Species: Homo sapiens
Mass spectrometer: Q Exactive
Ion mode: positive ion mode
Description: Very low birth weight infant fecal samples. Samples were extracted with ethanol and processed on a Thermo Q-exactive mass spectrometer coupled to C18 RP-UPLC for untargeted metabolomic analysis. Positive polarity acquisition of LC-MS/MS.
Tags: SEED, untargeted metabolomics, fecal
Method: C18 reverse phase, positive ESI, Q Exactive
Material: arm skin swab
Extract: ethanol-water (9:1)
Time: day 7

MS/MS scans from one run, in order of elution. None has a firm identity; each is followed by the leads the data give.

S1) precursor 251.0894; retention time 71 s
56.965	2
59.050	2	C3H7O+
71.049	3	C4H7O+
81.070	8	C6H9+
84.960	2
85.065	2	C5H9O+
87.044	2	C4H7O2+
93.070	3	C7H9+
95.049	3	C6H7O+
95.086	5	C7H11+
97.065	7	C6H9O+
99.044	2	C5H7O2+
107.086	2	C8H11+
109.065	5	C7H9O+
109.102	2	C8H13+
111.080	3	C7H11O+
123.080	3
127.111	2	C8H15O+
137.060	3	C8H9O2+
141.091	5	C8H13O2+
155.070	3	C8H11O3+
155.107	7	C9H15O2+
158.928	2
175.075	2	C11H11O2+
179.107	2
185.047	3
197.012	2
197.118	12
204.934	2
215.128	7
228.912	2
229.038	16
232.927	9
234.075	2
247.049	3
251.089	100	C11H16NaO5+ (precursor)
Result: Likely formula C11H16O5 ([M+Na]+, ion C11H16NaO5+). Confidence 0.77.

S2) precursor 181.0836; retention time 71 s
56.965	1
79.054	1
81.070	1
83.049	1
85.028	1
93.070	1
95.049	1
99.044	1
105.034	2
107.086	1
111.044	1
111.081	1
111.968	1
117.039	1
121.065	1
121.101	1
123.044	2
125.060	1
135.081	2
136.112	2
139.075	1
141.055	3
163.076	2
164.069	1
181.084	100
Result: Best ion formula, uncertain: C8H14NaO3+.

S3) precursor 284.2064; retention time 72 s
89.060	74	C4H9O2+
133.086	62	C6H13O3+
134.089	4
151.097	6	C6H15O4+
177.112	10
195.122	4	C8H19O5+
239.149	100	C10H23O6+
240.152	12
Result: Tentatively 3,6,9,12,15-Pentaoxaheptadecan-1-ol, CCOCCOCCOCCOCCOCCO (C12H26O6, [M+NH4]+). Likely class: Organooxygen compounds. Confidence 0.55.
Possible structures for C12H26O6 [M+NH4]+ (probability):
- 55% 3,6,9,12,15-Pentaoxaheptadecan-1-ol, CCOCCOCCOCCOCCOCCO
- 45% other

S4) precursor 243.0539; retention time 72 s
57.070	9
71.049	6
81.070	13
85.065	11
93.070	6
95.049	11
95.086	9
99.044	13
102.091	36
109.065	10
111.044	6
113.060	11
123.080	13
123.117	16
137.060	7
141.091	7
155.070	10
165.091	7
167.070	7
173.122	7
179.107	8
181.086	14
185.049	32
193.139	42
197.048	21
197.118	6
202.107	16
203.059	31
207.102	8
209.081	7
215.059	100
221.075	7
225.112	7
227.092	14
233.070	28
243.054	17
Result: Neutral losses: CO to 215.059, CH2O2 to 197.048. Fragments with one fitting formula: 95.086 C7H11+, 93.070 C7H9+, 81.070 C6H9+, 57.070 C4H9+. No formula scored well. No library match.

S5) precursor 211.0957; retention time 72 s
93.070	5	C7H9+
95.049	5	C6H7O+
95.086	5	C7H11+
99.044	7	C5H7O2+
105.034	59	C7H5O+
106.037	5
133.101	10	C10H13+
135.080	6	C9H11O+
149.060	100	C9H9O2+
150.063	11
175.112	4
193.086	4	C11H13O3+
193.122	10
211.094	15	C11H15O4+ (precursor)
Result: Tentatively 2-(2-Hydroxyethoxy)ethyl benzoate, O=C(OCCOCCO)c1ccccc1 or a related isomer (C11H14O4, [M+H]+). Likely class: Benzene and substituted derivatives. Confidence 0.52.
Possible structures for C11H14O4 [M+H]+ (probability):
- 42% 2-(2-Hydroxyethoxy)ethyl benzoate, O=C(OCCOCCO)c1ccccc1
- 58% other

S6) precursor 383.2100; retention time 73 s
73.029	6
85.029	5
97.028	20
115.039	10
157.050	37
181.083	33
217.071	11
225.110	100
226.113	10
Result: Fragments with one fitting formula: 115.039 C5H7O3+, 73.029 C3H5O2+. No formula scored well. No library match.

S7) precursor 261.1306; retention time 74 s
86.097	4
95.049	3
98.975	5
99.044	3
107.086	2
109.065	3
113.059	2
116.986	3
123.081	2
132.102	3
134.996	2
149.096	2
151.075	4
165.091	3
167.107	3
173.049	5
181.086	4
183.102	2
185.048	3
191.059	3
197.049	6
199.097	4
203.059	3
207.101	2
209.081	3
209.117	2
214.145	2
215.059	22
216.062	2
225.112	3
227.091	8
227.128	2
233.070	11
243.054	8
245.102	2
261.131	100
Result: Probably not a sample metabolite as such: calcium adduct ion, CaC10H25N2OS+. Confidence 0.58.

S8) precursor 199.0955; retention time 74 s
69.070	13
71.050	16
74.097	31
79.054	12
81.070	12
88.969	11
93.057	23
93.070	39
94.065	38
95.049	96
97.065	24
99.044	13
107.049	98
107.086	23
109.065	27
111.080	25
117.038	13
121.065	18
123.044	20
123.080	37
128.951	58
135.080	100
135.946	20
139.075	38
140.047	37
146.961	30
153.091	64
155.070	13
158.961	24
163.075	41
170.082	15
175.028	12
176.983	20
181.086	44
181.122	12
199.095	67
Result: Neutral losses: H2O to 181.086, 2 H2O to 163.075, CH2O2 to 153.091, CH2O2 + H2O to 135.080. Fragments with one fitting formula: 107.086 C8H11+, 94.065 C6H8N+, 93.070 C7H9+, 81.070 C6H9+, 79.054 C6H7+, 69.070 C5H9+. No formula scored well. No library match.

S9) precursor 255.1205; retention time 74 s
70.065	5
84.960	6
87.044	18	C4H7O2+
89.060	66	C4H9O2+
95.049	4	C6H7O+
99.044	5	C5H7O2+
109.065	6	C7H9O+
111.081	4	C7H11O+
133.086	40	C6H13O3+
149.060	6	C9H9O2+
151.096	4	C6H15O4+
158.928	3
176.939	4
177.112	5	C8H17O4+
204.934	6
213.922	6
215.059	4
232.928	14
237.074	4
237.110	8	C11H18NaO4+
239.149	44
250.939	5
255.120	100	C11H20NaO5+ (precursor)
Result: Likely formula C11H20O5 ([M+Na]+, ion C11H20NaO5+). This scan alone may not settle the call. Confidence 0.75.

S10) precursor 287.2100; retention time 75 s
60.056	39
70.065	47	C4H8N+
71.049	13	C4H7O+
72.081	12	C4H10N+
81.070	13	C6H9+
95.085	9	C7H11+
99.044	16	C5H7O2+
109.065	11	C7H9O+
112.039	14	C5H6NO2+
112.087	12	C5H10N3+
114.102	10	C5H12N3+
123.080	10
125.060	13	C7H9O2+
127.076	10	C7H11O2+
130.122	18	C7H16NO+
137.060	11	C8H9O2+
147.117	11	C11H15+
151.076	13	C9H11O2+
158.092	11	C6H12N3O2+
165.090	10	C10H13O2+
167.072	10
182.154	40	C11H20NO+
184.170	11	C11H22NO+
185.048	16
189.042	11
189.127	53	C11H15N3+•
197.050	10
203.059	10
215.058	16
228.158	11
235.096	11
241.075	47
252.170	9	C13H22N3O2+
259.084	31
268.160	13
287.207	100	C13H27N4O3+ (precursor)
Result: Best ion formula, uncertain: C13H27N4O3+. This scan alone may not settle the call. Confidence 0.60.

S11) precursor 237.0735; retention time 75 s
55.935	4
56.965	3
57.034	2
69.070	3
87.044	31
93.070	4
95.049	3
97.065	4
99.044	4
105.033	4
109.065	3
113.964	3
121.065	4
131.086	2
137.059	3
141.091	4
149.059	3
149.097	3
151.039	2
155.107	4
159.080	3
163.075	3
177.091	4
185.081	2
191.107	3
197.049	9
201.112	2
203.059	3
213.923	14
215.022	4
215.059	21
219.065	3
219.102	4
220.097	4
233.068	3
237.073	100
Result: Likely formula C10H14O5 ([M+Na]+, ion C10H14NaO5+).

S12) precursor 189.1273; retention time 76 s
59.050	5	C3H7O+
71.049	6	C4H7O+
81.070	6	C6H9+
83.086	4	C6H11+
84.960	4
93.070	16	C7H9+
97.101	4	C7H13+
99.044	17
105.070	20	C8H9+
107.085	8	C8H11+
109.065	8	C7H9O+
111.044	4
111.081	7	C7H11O+
119.086	9	C9H11+
125.096	6
127.075	9
131.086	8	C10H11+
135.080	5	C9H11O+
137.060	27
143.085	6	C11H11+
145.101	19	C11H13+
146.110	7
147.117	100	C11H15+
148.120	15
153.091	6
155.071	14
156.094	19	C12H12+•
171.117	41	C13H15+
172.120	8
173.081	33
189.127	53	C13H17O+ (precursor)
Result: Best ion formula, uncertain: C13H17O+. Confidence 0.78.

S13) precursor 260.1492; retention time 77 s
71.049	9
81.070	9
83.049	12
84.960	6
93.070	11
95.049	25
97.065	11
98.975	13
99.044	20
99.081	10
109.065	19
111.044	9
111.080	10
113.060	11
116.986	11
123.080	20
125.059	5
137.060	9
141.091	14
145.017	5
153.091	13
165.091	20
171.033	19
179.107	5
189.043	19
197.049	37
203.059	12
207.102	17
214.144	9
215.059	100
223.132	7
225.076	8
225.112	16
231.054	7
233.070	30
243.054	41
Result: Best ion formula, uncertain: C12H22NO5+. This scan alone may not settle the call. Some main peaks are unassigned, so the spectrum may be mixed.

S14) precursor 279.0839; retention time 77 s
57.070	3	C4H9+
81.070	3	C6H9+
83.049	3	C5H7O+
84.960	2
95.049	6	C6H7O+
95.085	3	C7H11+
97.065	3	C6H9O+
101.060	10	C5H9O2+
107.085	3	C8H11+
109.065	3	C7H9O+
111.080	2	C7H11O+
113.060	3	C6H9O2+
123.080	3
125.059	2	C7H9O2+
129.054	2	C6H9O3+
137.060	3	C8H9O2+
139.076	2	C8H11O2+
149.023	23	C8H5O3+
150.027	2
163.075	2	C10H11O2+
165.091	3	C10H13O2+
179.107	2
181.122	2
197.117	2
207.101	5
213.922	2
215.059	2
215.126	2
219.064	2	C10H12NaO4+
225.113	6
227.093	2	C11H15O5+
233.080	3	C11H14NaO4+
237.074	2	C10H14NaO5+
260.117	10
261.073	4	C12H14NaO5+
279.084	100	C12H16NaO6+ (precursor)
Result: Likely formula C12H16O6 ([M+Na]+, ion C12H16NaO6+). This scan alone may not settle the call. Confidence 0.88.

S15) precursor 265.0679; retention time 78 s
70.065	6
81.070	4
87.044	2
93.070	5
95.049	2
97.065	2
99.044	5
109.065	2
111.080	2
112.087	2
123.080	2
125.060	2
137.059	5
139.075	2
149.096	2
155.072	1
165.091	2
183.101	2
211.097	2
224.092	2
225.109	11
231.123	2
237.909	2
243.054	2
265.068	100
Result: Fragments with one fitting formula: 93.070 C7H9+, 87.044 C4H7O2+, 81.070 C6H9+. No formula scored well. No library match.
